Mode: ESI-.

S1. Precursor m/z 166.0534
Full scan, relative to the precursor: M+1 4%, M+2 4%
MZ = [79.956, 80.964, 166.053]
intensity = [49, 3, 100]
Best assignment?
Likely inorganic or metal-containing ion. This scan alone may not settle the call. Elutes at 441 s. CE 35.

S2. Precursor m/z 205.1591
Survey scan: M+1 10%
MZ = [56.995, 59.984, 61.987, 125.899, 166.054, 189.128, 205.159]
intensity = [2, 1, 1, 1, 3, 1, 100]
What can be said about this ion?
Ion formula probably C14H21O-. This scan alone may not settle the call. Elutes at 442 s. CE 35.

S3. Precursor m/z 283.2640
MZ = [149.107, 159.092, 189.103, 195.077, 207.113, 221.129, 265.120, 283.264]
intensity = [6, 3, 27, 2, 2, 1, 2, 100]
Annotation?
Composition C18H35O2-; not identified further. The spectrum may be mixed. Elutes at 446 s. CE 35.

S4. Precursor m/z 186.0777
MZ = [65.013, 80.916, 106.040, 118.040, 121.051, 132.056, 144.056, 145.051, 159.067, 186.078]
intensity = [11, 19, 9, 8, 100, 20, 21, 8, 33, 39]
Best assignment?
Losses from the precursor: HCN to 159.067. Composition C9H8N5-; not identified further. This scan alone may not settle the call. Elutes at 447 s. CE 35.

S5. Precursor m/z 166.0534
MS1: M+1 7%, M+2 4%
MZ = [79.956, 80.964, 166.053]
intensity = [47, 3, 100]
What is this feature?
Likely inorganic or metal-containing ion. This scan alone may not settle the call. Elutes at 451 s. CE 35.

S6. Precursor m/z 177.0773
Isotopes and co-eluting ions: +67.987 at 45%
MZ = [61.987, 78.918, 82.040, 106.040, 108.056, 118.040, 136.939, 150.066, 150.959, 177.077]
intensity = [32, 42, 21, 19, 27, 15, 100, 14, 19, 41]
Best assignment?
Losses from the precursor: HCN to 150.066. Elutes at 452 s. CE 35.

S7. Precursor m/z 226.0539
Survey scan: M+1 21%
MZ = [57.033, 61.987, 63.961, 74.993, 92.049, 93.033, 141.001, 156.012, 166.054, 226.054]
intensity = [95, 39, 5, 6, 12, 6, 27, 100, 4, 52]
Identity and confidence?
Ion formula probably C10H12NO3S-. Elutes at 459 s. CE 35.

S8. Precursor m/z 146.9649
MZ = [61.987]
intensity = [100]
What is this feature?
Likely inorganic or metal-containing ion. This scan alone may not settle the call. Elutes at 462 s. CE 35.

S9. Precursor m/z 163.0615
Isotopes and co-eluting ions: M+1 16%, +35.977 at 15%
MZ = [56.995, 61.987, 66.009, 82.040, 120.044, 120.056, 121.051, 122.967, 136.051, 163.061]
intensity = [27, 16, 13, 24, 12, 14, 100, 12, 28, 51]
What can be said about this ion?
Losses from the precursor: HCN to 136.051, C2H2O to 121.051, HNCO to 120.056. Small ions: 121.051 C4H9O4-. Elutes at 468 s. CE 35.

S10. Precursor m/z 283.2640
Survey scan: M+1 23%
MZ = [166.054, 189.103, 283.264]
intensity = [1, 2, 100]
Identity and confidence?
Composition C18H35O2-; not identified further. This scan alone may not settle the call. Elutes at 469 s. CE 35.

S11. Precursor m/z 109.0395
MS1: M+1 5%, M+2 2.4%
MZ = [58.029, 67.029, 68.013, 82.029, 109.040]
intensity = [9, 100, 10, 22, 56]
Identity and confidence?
Losses from the precursor: HCN to 82.029, C2H2O to 67.029. Elutes at 472 s. CE 35.

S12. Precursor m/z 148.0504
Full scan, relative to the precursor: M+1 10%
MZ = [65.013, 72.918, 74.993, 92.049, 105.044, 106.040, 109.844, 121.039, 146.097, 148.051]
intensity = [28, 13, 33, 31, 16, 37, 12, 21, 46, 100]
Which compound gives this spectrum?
Losses from the precursor: HCN to 121.039, C2H2O to 106.040, HNCO to 105.044. Elutes at 473 s. CE 35.

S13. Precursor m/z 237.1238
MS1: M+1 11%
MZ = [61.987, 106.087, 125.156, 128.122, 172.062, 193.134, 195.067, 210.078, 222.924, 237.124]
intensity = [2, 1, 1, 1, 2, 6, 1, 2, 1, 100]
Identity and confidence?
Losses from the precursor: CO2 to 193.134. Ion formula probably C12H17N2O3-. This scan alone may not settle the call. Elutes at 474 s. CE 35.

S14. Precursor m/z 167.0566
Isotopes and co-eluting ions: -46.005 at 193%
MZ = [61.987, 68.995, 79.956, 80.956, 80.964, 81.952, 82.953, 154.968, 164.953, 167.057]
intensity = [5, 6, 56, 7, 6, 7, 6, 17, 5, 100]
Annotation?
Likely inorganic or metal-containing ion. Elutes at 475 s. CE 35.

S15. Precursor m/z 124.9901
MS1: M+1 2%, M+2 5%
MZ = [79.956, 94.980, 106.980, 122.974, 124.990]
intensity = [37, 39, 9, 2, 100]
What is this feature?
Likely inorganic or metal-containing ion. Elutes at 475 s. CE 35.

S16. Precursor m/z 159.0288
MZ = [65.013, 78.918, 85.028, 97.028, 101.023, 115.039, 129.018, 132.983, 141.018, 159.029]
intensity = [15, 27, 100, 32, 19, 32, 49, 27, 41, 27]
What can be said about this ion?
Losses from the precursor: H2O to 141.018, CH2O to 129.018, CO2 to 115.039, C2H2O3 to 85.028. Elutes at 476 s. CE 35.

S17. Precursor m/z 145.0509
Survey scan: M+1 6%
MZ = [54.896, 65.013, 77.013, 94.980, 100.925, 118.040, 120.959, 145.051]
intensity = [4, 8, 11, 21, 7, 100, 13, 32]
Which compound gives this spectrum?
Ion formula probably C6H9O4-. This scan alone may not settle the call. Much of the strong signal is not assigned to this ion. Elutes at 477 s. CE 35.

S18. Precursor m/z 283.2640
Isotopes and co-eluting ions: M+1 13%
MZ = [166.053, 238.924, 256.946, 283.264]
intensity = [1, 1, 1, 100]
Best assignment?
Composition C18H35O2-; not identified further. Elutes at 484 s. CE 35.

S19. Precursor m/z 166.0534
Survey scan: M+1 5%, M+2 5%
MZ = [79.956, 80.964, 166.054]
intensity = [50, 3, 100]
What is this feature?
Likely inorganic or metal-containing ion. This scan alone may not settle the call. Elutes at 485 s. CE 35.

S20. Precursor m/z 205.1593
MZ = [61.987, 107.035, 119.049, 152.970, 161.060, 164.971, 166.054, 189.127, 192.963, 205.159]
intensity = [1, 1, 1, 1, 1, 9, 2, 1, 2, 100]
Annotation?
Ion formula probably C14H21O-. This scan alone may not settle the call. Elutes at 486 s. CE 35.

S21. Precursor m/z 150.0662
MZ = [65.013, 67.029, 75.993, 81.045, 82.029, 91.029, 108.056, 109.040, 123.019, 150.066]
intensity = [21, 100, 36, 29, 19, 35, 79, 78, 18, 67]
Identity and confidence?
Losses from the precursor: C2H2O to 108.056. Elutes at 486 s. CE 35.

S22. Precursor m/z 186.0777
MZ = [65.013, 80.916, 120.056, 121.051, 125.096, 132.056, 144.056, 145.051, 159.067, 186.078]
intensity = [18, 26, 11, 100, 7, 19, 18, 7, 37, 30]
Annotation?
Losses from the precursor: HCN to 159.067. Ion formula probably C9H8N5-. This scan alone may not settle the call. Elutes at 488 s. CE 35.

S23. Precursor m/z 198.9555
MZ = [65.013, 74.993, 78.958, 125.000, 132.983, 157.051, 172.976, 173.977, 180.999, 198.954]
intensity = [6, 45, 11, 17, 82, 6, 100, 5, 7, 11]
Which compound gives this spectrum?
Likely inorganic or metal-containing ion. Elutes at 488 s. CE 35.

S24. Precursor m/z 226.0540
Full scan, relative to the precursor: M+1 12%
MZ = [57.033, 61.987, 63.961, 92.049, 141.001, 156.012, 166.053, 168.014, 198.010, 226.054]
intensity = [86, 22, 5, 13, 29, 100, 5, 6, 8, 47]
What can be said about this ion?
Ion formula probably C10H12NO3S-. This spectrum alone may not be enough to confirm it. Elutes at 489 s. CE 35.

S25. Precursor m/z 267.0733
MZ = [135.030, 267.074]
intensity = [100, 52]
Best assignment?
Likely Inosine, O=c1nc[nH]c2c1ncn2C1OC(CO)C(O)C1O (C10H12N4O5, [M-H]-). Elutes at 490 s. CE 35.
Candidates for C10H12N4O5 [M-H]-, with the chance of each: Inosine, O=c1nc[nH]c2c1ncn2C1OC(CO)C(O)C1O: 73% | Allopurinol riboside, OCC1OC(n2ncc3c(O)ncnc32)C(O)C1O: 9% | 2-(hydroxymethyl)-5-(2-hydroxypurin-9-yl)oxolane-3,4-diol, O=c1nc2c(c[nH]1)ncn2C1OC(CO)C(O)C1O: 4% | none of these: 14%

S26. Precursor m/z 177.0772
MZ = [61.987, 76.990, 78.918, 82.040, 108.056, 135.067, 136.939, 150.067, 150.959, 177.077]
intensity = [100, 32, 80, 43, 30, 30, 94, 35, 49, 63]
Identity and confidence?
Losses from the precursor: HCN to 150.067, C2H2O to 135.067. Small ions: 135.067 C5H11O4-. Elutes at 495 s. CE 35.

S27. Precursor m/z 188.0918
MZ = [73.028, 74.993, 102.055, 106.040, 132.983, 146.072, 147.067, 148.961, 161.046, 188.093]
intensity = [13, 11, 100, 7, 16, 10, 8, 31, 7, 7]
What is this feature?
Ion C8H14NO4-, likely [M-H]- of C8H15NO4; structure open. Elutes at 499 s. CE 35.

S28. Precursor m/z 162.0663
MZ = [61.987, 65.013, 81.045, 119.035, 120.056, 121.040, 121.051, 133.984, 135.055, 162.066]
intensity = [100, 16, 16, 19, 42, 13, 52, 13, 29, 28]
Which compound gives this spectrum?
Losses from the precursor: HCN to 135.055, C2H2O to 120.056. Small ions: 121.051 C4H9O4-, 119.035 C4H7O4-. Elutes at 504 s. CE 35.

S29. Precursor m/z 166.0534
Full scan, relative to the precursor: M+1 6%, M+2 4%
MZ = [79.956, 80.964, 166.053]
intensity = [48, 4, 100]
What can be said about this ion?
Likely inorganic or metal-containing ion. This scan alone may not settle the call. Elutes at 507 s. CE 35.

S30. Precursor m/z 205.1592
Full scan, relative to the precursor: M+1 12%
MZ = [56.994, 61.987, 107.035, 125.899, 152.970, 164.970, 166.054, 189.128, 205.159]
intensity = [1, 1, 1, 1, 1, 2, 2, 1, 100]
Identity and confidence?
Ion formula probably C14H21O-. This scan alone may not settle the call. Elutes at 508 s. CE 35.

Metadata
Acquired on: Q Exactive
Sample metadata: run type: pooled QC; method: HILIC negative mode DDA; chromatography: HILIC; SeQuant ZIC- pHILIC (150 x 2.1mm,5um); material: Marine particulate matter
Title: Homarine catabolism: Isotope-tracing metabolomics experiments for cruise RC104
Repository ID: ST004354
